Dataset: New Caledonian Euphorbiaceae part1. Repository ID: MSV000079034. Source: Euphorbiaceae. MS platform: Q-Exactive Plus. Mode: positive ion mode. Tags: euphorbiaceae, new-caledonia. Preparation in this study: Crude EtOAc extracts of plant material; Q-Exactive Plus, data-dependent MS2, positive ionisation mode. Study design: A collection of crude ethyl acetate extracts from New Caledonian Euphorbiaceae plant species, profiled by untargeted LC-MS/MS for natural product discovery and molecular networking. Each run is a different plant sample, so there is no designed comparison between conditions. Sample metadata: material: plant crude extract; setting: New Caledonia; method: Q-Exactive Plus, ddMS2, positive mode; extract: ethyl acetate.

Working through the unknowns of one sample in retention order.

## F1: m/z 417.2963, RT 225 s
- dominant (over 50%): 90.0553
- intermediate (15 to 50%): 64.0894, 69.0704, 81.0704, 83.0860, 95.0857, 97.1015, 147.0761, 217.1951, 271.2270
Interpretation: Low-mass fragments fit 97.1015 C7H13+, 90.0553 C3H8NO2+, 83.0860 C6H11+, 81.0704 C6H9+, 69.0704 C5H9+.

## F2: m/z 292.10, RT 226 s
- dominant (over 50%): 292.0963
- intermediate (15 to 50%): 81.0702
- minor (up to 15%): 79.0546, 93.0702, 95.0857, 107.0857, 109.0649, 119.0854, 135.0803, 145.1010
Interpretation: No annotation.

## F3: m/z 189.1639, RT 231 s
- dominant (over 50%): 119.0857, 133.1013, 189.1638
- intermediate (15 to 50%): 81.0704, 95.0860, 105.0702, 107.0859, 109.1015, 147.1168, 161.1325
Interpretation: The ion at 95.0860 would be the monomer if this is a proton-bound dimer. Low-mass fragments fit 81.0704 C6H9+.
